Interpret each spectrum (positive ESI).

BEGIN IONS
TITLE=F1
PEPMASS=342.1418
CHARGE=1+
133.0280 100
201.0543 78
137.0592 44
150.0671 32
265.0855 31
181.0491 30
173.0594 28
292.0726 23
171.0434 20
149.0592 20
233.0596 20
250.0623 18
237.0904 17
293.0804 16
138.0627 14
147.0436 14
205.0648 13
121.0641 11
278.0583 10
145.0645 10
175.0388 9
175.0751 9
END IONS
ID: Composition C20H21O5+; not identified further. What was isolated is the M+1 isotope of that ion. Confidence 0.94. tR 9.7 min.

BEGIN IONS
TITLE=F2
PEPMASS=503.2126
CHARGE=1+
219.1377 100 C14H19O2+
165.0907 45 C10H13O2+
177.0907 28 C11H13O2+
137.0593 26 C8H9O2+
255.0651 18 C15H11O4+
123.0436 14 C7H7O2+
163.0753 10 C10H11O2+
189.0908 10 C12H13O2+
175.0748 9 C11H11O2+
187.0753 8 C12H11O2+
265.1442 8
243.1381 8 C16H19O2+
251.1062 8 C17H15O2+
291.0999 7
247.1318 6 C15H19O3+
85.0281 5 C4H5O2+
263.1066 5 C18H15O2+
199.0749 5 C13H11O2+
261.1480 5 C16H21O3+
279.1023 5
149.0588 5 C9H9O2+
191.1081 5
END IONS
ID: Tentative composition C23H35O12+. Confidence 0.66. tR 9.8 min.

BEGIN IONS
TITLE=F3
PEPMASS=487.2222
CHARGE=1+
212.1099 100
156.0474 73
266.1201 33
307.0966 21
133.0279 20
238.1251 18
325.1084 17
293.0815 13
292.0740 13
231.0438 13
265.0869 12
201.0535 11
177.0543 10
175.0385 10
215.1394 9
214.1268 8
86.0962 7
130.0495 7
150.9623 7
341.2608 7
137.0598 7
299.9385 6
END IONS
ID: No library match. Candidate ion formulas, none certain: C21H35N4O7S+, score 0.11. Fragments with one fitting formula: 130.0495 C5H8NO3+, 86.0962 C5H12N+. tR 9.8 min.

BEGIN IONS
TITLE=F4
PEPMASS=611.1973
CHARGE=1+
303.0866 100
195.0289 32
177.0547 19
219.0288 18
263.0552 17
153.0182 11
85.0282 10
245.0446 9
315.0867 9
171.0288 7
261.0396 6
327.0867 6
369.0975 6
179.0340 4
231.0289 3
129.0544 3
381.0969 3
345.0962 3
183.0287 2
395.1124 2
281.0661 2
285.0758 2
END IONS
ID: Composition C28H35O15+; not identified further. tR 9.8 min.

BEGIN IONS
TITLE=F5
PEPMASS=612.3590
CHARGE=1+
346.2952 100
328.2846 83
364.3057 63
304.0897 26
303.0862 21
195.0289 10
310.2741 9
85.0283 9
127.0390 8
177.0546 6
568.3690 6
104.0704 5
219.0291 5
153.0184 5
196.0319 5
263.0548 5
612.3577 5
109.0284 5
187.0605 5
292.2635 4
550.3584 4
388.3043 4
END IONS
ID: Tentative composition C28H54NO13+. tR 9.8 min.

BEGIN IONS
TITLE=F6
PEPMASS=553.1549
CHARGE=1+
169.0494 100 C8H9O4+
149.0595 27 C9H9O2+
355.0322 5
337.0164 5
378.3947 4
400.9395 3
215.0146 3
193.0485 3
END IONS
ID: Tentative composition C25H29O14+. Confidence 0.73. tR 9.8 min.

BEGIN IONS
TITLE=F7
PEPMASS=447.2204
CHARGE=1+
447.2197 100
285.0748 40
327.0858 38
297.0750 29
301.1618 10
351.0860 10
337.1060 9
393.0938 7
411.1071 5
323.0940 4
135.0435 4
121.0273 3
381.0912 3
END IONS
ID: Tentative composition C19H36NaO10+. Much of the strong signal is not assigned to this ion. tR 9.8 min.

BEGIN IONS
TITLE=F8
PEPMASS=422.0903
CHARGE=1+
254.0480 100 C11H12NO4S+
153.0180 39 C7H5O4+
154.0051 31
208.0423 30 C10H10NO2S+
209.0276 12 C6H9O8+
177.0545 6 C10H9O3+
228.0450 6
149.0048 5 C8H5OS+
156.8356 5
141.0169 5 C6H5O4+
176.0156 4 C9H6NOS+
205.9599 4
117.0614 4
END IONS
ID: Tentative composition C19H20NO8S+. Confidence 0.53. tR 9.8 min.

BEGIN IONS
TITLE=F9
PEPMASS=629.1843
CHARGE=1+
137.0593 100 C8H9O2+
311.1278 68
279.1013 60 C18H15O3+
175.0749 59 C11H11O2+
251.1067 39 C17H15O2+
289.0529 35 C9H14NaO9+
187.0750 34 C12H11O2+
161.0594 33 C10H9O2+
291.1012 24 C19H15O3+
199.0751 20 C13H11O2+
184.0489 18 C10H9NaO2+•
345.1088 16 C20H18NaO4+
323.1265 13 C20H19O4+
292.1093 13 C19H16O3+•
259.0746 11 C18H11O2+
263.1057 10 C18H15O2+
247.0760 9
287.0365 5 C9H12NaO9+
299.2871 5
160.0770 5
END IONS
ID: Likely formula C29H34O14 ([M+Na]+, ion C29H34NaO14+). Confidence 0.89. tR 9.9 min.
Candidates for C29H34O14 [M+Na]+, with the chance of each: COc1cc(C2Oc3c(OC)cc(C=CCOC4OC(COC(=O)CC(=O)O)C(O)C(O)C4O)cc3C2CO)ccc1O (in silico), p=0.14 | none of these, p=0.86

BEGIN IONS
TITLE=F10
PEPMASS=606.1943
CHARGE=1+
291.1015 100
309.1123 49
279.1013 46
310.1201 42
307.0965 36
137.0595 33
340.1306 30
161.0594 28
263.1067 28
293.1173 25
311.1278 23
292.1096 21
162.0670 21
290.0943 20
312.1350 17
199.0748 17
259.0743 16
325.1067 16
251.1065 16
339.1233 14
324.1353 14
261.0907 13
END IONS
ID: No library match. No formula scored well. Fragments with one fitting formula: 137.0595 C8H9O2+. tR 9.9 min.

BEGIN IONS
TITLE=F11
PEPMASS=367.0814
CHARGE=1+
335.0549 100 C19H11O6+
349.0708 60
291.0653 59
263.0701 52 C17H11O3+
321.0756 30 C19H13O5+
306.0524 29
367.0822 16 C20H15O7+ precursor
317.0443 15
307.0604 12
235.0754 11 C16H11O2+
259.0390 10
353.0659 9
308.0676 8
116.0157 7
293.0792 6 C18H13O4+
278.0579 5
264.0676 5
220.0524 5
292.0704 5
323.0899 5 C19H15O5+
324.0636 5
248.0451 4
END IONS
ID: Likely formula C20H14O7 ([M+H]+, ion C20H15O7+). Confidence 0.90. tR 9.9 min.

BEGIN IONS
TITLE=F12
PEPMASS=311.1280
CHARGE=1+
251.1070 100
219.0806 96 C16H11O+
137.0598 58 C8H9O2+
191.0857 53 C15H11+
247.0756 28
236.0835 23
279.1019 16
264.0784 16
187.0755 15 C12H11O2+
281.0812 14
218.0728 13 C16H10O+•
296.1047 13
159.0806 10 C11H11O+
161.0598 9 C10H9O2+
220.0884 9
133.0648 9 C9H9O+
190.0779 8
208.0886 6
105.0698 6 C8H9+
235.0756 6
311.1280 6 C19H19O4+ precursor
265.0863 6
END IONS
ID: Composition C19H19O4+; not identified further. Confidence 1.00. tR 9.9 min.

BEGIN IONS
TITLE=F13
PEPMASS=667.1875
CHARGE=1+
273.0758 100 C15H13O5+
153.0179 38 C7H5O4+
171.0283 30 C7H7O5+
85.0278 13 C4H5O2+
195.0284 9 C9H7O5+
127.0383 8 C6H7O3+
261.0383 5 C13H9O6+
219.0289 4 C11H7O5+
109.0279 4
129.0541 4
263.0546 3
105.0178 3
285.0748 3
147.0440 3
81.0330 3
159.0282 3
111.0444 2
245.0456 2
297.0764 2
339.0858 2
162.0638 2
80.0974 2
END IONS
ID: Tentatively 6''-O-Malonylnaringin, CC1OC(OC2C(Oc3cc(O)c4c(c3)OC(c3ccc(O)cc3)CC4=O)OC(COC(=O)CC(=O)O)C(O)C2O)C(O)C(O)C1O or a related isomer (C30H34O17, [M+H]+). Confidence 0.54. tR 9.9 min.
Candidates for C30H34O17 [M+H]+, with the chance of each: 6''-O-Malonylnaringin, CC1OC(OC2C(Oc3cc(O)c4c(c3)OC(c3ccc(O)cc3)CC4=O)OC(COC(=O)CC(=O)O)C(O)C2O)C(O)C(O)C1O, p=0.54 | none of these, p=0.46

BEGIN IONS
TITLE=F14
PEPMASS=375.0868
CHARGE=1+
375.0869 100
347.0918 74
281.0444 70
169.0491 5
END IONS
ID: Tentative composition C22H15O6+. tR 9.9 min.

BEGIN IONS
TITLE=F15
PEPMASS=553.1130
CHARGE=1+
504.0834 100 C30H16O8+•
505.0913 61 C30H17O8+
535.1018 42 C31H19O9+
433.0910 20 C24H17O8+
399.0493 19
476.0883 18 C29H16O7+•
507.1072 16 C30H19O8+
304.9295 13
464.0894 12
503.0765 11
405.0963 9 C23H17O7+
436.0950 9
121.0275 7 C7H5O2+
415.0816 7
401.0637 6 C23H13O7+
520.0793 6
479.1116 6 C29H19O7+
414.0735 5
492.0828 4
269.0798 3
475.0788 3
447.0902 2
END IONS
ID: Likely formula C31H20O10 ([M+H]+, ion C31H21O10+). Confidence 0.90. tR 10.0 min.

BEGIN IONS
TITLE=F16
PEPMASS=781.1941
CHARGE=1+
153.0182 100 C7H5O4+
601.1375 25 C25H29O17+
341.1040 17
191.0338 12 C10H7O4+
517.1168 10 C21H25O15+
179.0340 10 C9H7O4+
219.0291 7 C11H7O5+
449.1256 4
195.0293 3
171.0291 3
299.0894 3
304.1758 2
163.0391 2
177.0179 2
312.6652 2
281.0800 2
248.9569 2
85.9154 2
200.8234 2
143.0429 2
END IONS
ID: Tentative composition C38H37O18+. Confidence 0.69. tR 10.0 min.

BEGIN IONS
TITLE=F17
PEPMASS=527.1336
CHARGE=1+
255.0651 100 C15H11O4+
281.0807 90 C17H13O4+
384.0989 41 C24H16O5+•
271.0599 18 C15H11O5+
383.0909 16 C24H15O5+
509.1218 11 C30H21O8+
389.1018 6 C23H17O6+
279.1575 5
401.1009 5 C24H17O6+
121.0282 4 C7H5O2+
269.0806 3
383.0413 2
483.1074 2
391.0815 2
374.0756 2
355.0979 1
111.9883 1
131.8897 1
211.0569 1
END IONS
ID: Likely formula C30H22O9 ([M+H]+, ion C30H23O9+). Confidence 0.73. tR 10.0 min.

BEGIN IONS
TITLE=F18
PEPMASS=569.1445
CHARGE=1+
313.0706 100 C17H13O6+
569.1447 64 C32H25O10+ precursor
121.0278 35 C7H5O2+
314.0788 30
449.1234 28
405.0975 18
433.0915 17 C24H17O8+
296.0678 15 C17H12O5+•
285.0752 14 C16H13O5+
329.1021 13
295.0967 12
541.1497 11
269.0808 10 C16H13O4+
268.0724 6
415.1200 6
402.0733 5
391.0809 4
425.3397 4
138.0452 3
434.1003 3
282.2783 3
296.0353 3
END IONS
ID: Tentative composition C32H25O10+. Confidence 0.83. tR 10.1 min.

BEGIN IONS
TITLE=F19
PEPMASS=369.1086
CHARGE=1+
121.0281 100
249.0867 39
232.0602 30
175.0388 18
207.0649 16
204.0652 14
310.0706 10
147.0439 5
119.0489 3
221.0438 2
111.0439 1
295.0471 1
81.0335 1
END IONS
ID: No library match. Candidate ion formulas, none certain: C19H17N2O6+, score 0.63. If right, neutral C19H16N2O6, [M+H]+. Under C19H17N2O6+: assigned ions: 310.0706 C17H12NO5+, 249.0867 C12H13N2O4+, 232.0602 C12H10NO4+, 207.0649 C11H11O4+, 204.0652 C11H10NO3+, 175.0388 C10H7O3+, 147.0439 C9H7O2+, 121.0281 C7H5O2+. tR 10.1 min.

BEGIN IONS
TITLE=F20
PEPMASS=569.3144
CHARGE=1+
425.3409 100 C29H45O2+
203.1431 43 C14H19O+
207.1742 32 C14H23O+
471.3462 26 C30H47O4+
189.1637 23 C14H21+
199.1479 14 C15H19+
135.1167 9 C10H15+
313.0712 8
443.3517 7 C29H47O3+
203.1790 7 C15H23+
407.3302 7 C29H43O+
187.1481 6 C14H19+
397.1666 6 C20H29O6S+
133.1009 5 C10H13+
201.1637 5 C15H21+
147.1167 5 C11H15+
175.1479 5 C13H19+
221.1538 5 C14H21O2+
297.1153 5 C15H21O4S+
215.1795 5 C16H23+
119.0852 5 C9H11+
121.0282 4 C7H5O2+
END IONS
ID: Likely formula C30H48O8S ([M+H]+, ion C30H49O8S+). Confidence 0.88. tR 10.1 min.

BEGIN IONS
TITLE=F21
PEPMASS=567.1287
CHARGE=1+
539.1331 100 C31H23O9+
447.1069 88 C25H19O8+
418.1042 52 C24H18O7+•
419.1118 44 C24H19O7+
567.1278 44 C32H23O10+ precursor
415.0809 40 C24H15O7+
121.0277 30 C7H5O2+
326.0779 23 C18H14O6+•
446.0992 18 C25H18O8+•
431.0758 15 C24H15O8+
403.0811 9 C23H15O7+
423.3258 7
282.0886 7
331.0822 7
432.0843 6
325.0695 6 C18H13O6+
387.0859 5 C23H15O6+
429.0955 5 C25H17O7+
203.1424 5
467.1475 4 C29H23O6+
375.0854 4 C22H15O6+
507.1051 3
END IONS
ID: Likely formula C32H22O10 ([M+H]+, ion C32H23O10+). Confidence 0.76. tR 10.1 min.

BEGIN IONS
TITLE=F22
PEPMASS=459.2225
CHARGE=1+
135.1167 100 C10H15+
175.1481 67 C13H19+
193.1586 67 C13H21O+
109.1010 65 C8H13+
119.0853 26 C9H11+
133.1011 17 C10H13+
211.1691 16 C13H23O2+
137.0960 15 C9H13O+
151.1481 15 C11H19+
95.0854 13 C7H11+
121.1010 11 C9H13+
107.0853 9 C8H11+
123.0803 9 C8H11O+
151.1116 8 C10H15O+
149.1323 8 C11H17+
123.1167 5 C9H15+
165.1637 4 C12H21+
109.0646 4 C7H9O+
127.0390 4 C6H7O3+
81.0698 4
153.1273 4
85.0282 4
END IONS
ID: Tentatively CC1=CC(=O)CC(C)(C)C1CCC(C)OC1OC(COC(=O)CC(=O)O)C(O)C(O)C1O or a related isomer (C22H34O10, [M+H]+). Confidence 0.69. tR 10.1 min.
Candidates for C22H34O10 [M+H]+, with the chance of each: CC1=CC(=O)CC(C)(C)C1CCC(C)OC1OC(COC(=O)CC(=O)O)C(O)C(O)C1O, p=0.69 | none of these, p=0.31

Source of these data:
Species: Sorghum bicolor
Instrument: Orbitrap Fusion
Material: root
Strain: accession PI56
Method: HSS T3 reversed-phase LC, positive ESI, Orbitrap Fusion
Data set: Sorghum Root Metabolomics
